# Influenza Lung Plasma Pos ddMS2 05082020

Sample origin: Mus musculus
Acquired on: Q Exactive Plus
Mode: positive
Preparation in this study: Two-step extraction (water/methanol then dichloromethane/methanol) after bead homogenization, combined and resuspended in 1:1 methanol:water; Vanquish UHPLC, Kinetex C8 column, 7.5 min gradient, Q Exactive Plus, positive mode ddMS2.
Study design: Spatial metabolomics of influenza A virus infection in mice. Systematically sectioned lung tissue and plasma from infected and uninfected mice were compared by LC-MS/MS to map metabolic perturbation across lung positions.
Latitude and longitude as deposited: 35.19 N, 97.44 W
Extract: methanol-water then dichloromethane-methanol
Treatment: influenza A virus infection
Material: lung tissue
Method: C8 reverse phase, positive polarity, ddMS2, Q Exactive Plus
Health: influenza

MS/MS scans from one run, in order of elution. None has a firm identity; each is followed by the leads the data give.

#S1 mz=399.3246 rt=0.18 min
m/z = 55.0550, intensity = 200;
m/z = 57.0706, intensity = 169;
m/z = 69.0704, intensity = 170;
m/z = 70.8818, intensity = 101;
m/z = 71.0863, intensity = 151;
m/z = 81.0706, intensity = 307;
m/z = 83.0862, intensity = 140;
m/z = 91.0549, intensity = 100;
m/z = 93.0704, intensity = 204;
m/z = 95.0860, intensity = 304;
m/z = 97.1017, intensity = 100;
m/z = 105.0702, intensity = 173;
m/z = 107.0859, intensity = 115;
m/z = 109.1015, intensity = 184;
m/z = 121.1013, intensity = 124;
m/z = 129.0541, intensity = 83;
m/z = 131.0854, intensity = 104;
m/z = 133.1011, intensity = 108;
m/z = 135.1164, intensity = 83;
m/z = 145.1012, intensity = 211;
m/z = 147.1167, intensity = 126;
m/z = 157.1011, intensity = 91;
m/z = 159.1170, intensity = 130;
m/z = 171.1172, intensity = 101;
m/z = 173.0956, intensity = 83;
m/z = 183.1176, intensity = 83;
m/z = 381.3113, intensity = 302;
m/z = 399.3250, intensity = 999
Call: Fragments with one fitting formula: 171.1172 C13H15+, 159.1170 C12H15+, 145.1012 C11H13+, 133.1011 C10H13+, 131.0854 C10H11+, 121.1013 C9H13+, 109.1015 C8H13+, 107.0859 C8H11+, 105.0702 C8H9+, 97.1017 C7H13+, 95.0860 C7H11+, 93.0704 C7H9+, 91.0549 C7H7+, 83.0862 C6H11+, 81.0706 C6H9+, 71.0863 C5H11+, 69.0704 C5H9+, 57.0706 C4H9+, 55.0550 C4H7+. Possible markers: 91.0549 (benzyl or tropylium).

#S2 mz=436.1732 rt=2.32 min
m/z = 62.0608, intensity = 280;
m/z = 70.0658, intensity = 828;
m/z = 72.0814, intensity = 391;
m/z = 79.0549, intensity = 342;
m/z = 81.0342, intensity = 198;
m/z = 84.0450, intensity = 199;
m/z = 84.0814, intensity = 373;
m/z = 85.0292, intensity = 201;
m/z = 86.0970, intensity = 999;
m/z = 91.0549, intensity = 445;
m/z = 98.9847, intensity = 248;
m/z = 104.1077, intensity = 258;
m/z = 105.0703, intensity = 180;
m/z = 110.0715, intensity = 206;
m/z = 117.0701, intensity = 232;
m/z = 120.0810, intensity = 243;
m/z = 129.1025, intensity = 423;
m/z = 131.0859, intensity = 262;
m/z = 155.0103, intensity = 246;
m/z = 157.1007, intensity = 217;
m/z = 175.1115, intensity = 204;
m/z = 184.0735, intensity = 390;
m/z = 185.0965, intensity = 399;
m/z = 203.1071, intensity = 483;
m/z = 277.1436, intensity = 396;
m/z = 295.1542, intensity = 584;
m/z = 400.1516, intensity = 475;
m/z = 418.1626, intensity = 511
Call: Fragments with one fitting formula: 131.0859 C10H11+, 120.0810 C8H10N+, 117.0701 C9H9+, 110.0715 C5H8N3+, 105.0703 C8H9+, 104.1077 C5H14NO+, 91.0549 C7H7+, 86.0970 C5H12N+, 85.0292 C4H5O2+, 84.0814 C5H10N+, 84.0450 C4H6NO+, 81.0342 C5H5O+, 79.0549 C6H7+, 72.0814 C4H10N+, 70.0658 C4H8N+, 62.0608 C2H8NO+. Possible markers: 120.0810 (phenylalanine immonium), 110.0715 (histidine immonium), 104.1077 (choline).

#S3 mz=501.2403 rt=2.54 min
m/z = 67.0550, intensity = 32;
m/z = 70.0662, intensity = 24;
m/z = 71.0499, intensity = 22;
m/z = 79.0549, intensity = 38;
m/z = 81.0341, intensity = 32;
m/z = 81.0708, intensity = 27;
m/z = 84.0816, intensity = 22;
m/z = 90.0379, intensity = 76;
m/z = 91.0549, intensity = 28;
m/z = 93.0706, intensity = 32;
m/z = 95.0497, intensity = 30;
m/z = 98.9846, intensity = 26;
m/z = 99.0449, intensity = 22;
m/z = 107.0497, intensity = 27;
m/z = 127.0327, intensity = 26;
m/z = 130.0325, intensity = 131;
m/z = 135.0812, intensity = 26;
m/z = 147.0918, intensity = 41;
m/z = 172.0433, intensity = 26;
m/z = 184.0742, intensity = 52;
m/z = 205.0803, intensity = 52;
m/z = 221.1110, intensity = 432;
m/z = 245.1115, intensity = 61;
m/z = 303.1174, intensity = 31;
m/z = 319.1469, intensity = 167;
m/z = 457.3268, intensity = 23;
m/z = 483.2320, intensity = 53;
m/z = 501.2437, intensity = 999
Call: Candidate ion formulas, none certain: C27H37N2O5S+ (score 0.68, explains 97%). Assuming C27H37N2O5S+: assigned ions: 483.2320 C27H35N2O4S+, 319.1469 C20H19N2O2+, 303.1174 C16H19N2O2S+, 245.1115 C14H17N2S+, 221.1110 C12H17N2S+, 205.0803 C11H13N2S+, 172.0433 C7H10NO2S+, 147.0918 C9H11N2+, 135.0812 C9H11O+, 130.0325 C5H8NOS+, 127.0327 C5H7N2S+, 107.0497 C7H7O+, 99.0449 C5H7O2+, 95.0497 C6H7O+, 93.0706 C7H9+, 91.0549 C7H7+, 90.0379 C3H8NS+, 84.0816 C5H10N+, 81.0708 C6H9+, 81.0341 C5H5O+, 79.0549 C6H7+, 71.0499 C4H7O+, 70.0662 C4H8N+, 67.0550 C5H7+. Neutral losses: H2O to 483.2320.

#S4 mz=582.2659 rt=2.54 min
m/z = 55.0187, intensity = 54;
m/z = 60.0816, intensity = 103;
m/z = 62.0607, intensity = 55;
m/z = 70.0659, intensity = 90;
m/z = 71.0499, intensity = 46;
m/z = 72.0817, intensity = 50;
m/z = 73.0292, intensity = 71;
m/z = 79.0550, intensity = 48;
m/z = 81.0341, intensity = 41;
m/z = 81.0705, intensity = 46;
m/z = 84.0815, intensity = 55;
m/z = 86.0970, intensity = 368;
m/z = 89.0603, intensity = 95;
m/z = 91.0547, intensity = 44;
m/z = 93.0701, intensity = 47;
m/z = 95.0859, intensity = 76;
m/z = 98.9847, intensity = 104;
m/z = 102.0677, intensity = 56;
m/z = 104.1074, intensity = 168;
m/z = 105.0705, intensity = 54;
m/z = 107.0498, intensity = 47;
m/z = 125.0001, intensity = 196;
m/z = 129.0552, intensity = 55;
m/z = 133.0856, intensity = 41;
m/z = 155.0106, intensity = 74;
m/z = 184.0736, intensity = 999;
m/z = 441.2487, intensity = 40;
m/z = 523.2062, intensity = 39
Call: Candidate ion formulas, none certain: C25H45NO12P+ (score 0.25, explains 100%). Fragments with one fitting formula: 129.0552 C6H9O3+, 105.0705 C8H9+, 104.1074 C5H14NO+, 95.0859 C7H11+, 89.0603 C4H9O2+, 86.0970 C5H12N+, 84.0815 C5H10N+, 73.0292 C3H5O2+, 72.0817 C4H10N+, 70.0659 C4H8N+, 62.0607 C2H8NO+, 60.0816 C3H10N+, 55.0187 C3H3O+. Possible markers: 104.1074 (choline).

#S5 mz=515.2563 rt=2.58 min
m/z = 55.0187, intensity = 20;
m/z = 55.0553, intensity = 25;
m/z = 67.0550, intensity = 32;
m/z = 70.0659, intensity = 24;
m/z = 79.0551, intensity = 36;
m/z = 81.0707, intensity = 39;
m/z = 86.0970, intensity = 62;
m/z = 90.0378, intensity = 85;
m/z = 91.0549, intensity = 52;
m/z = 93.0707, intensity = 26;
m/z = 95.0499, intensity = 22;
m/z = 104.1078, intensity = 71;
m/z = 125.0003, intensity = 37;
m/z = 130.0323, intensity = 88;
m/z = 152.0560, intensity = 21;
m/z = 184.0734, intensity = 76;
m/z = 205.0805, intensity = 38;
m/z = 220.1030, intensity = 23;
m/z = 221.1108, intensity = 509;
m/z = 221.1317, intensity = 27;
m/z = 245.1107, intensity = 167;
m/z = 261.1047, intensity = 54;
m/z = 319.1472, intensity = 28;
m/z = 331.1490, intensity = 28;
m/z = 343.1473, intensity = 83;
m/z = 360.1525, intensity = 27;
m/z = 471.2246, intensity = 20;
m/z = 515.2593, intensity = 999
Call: Candidate ion formulas, none certain: C28H39N2O5S+ (score 0.47, explains 93%). Fragments with one fitting formula: 104.1078 C5H14NO+, 93.0707 C7H9+, 91.0549 C7H7+, 86.0970 C5H12N+, 81.0707 C6H9+, 79.0551 C6H7+, 67.0550 C5H7+.

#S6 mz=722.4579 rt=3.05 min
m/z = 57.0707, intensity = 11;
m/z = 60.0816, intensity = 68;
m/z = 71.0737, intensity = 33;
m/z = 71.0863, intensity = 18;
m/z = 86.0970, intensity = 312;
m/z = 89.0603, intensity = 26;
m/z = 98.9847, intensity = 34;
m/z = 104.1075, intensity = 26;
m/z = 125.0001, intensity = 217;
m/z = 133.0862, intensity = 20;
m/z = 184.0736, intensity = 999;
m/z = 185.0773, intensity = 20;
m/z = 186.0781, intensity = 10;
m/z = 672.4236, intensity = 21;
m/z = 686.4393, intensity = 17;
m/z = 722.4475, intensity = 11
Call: Likely the lipid PC 28:2;O3 (C36H68NO11P, [M+H]+). Estimated probability 0.70.
Peaks:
  60.0816 C3H10N+
  86.0970 C5H12N+
  125.0001 C2H6O4P+
  184.0736 C5H15NO4P+

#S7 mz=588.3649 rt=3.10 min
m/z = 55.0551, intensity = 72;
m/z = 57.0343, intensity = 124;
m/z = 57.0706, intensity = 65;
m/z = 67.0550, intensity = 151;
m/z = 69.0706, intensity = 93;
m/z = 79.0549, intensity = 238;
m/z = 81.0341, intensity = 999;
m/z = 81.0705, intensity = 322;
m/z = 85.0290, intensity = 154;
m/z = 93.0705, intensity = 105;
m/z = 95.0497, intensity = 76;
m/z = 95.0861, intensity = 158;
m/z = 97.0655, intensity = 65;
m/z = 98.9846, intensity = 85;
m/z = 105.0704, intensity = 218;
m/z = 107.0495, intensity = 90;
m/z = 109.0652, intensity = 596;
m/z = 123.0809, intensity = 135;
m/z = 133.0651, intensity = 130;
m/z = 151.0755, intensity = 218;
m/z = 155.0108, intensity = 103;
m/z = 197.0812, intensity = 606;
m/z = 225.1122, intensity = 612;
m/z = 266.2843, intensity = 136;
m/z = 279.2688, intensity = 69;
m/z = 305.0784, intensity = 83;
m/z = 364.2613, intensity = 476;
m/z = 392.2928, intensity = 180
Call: Ion formula probably C30H55NO8P+. This ion alone may not settle the call. Estimated probability 0.63.
Peaks:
  55.0551 C4H7+
  57.0343 C3H5O+
  57.0706 C4H9+
  67.0550 C5H7+
  69.0706 C5H9+
  79.0549 C6H7+
  81.0341 C5H5O+
  81.0705 C6H9+
  85.0290 C4H5O2+
  93.0705 C7H9+
  95.0497 C6H7O+
  95.0861 C7H11+
  97.0655 C6H9O+
  98.9846 H4O4P+
  105.0704 C8H9+
  107.0495 C7H7O+
  109.0652 C7H9O+
  123.0809 C8H11O+
  133.0651 C9H9O+
  151.0755 C9H11O2+
  155.0108 C3H8O5P+
  197.0812 C10H13O4+
  225.1122 C12H17O4+
  266.2843 C18H36N+
  279.2688 C19H35O+
  305.0784 C12H18O7P+
  364.2613 C18H39NO4P+
  392.2928 C20H43NO4P+

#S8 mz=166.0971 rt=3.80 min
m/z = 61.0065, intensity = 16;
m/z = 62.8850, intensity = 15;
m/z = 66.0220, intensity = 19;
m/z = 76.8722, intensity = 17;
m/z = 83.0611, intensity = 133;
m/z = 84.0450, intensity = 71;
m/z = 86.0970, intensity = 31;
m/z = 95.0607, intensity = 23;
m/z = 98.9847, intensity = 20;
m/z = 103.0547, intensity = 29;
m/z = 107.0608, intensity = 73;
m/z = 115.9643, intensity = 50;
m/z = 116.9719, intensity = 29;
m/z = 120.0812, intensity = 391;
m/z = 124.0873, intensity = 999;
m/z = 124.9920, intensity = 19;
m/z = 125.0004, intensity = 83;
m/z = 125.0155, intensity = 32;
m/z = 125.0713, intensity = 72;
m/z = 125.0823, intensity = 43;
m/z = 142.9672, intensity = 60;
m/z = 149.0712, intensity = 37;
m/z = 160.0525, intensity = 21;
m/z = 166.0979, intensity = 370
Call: Likely formula C8H11N3O ([M+H]+, ion C8H12N3O+). Estimated probability 0.84.
Peaks:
  83.0611 C4H7N2+
  84.0450 C4H6NO+
  107.0608 C6H7N2+
  124.0873 C6H10N3+
  125.0713 C6H9N2O+
  166.0979 precursor
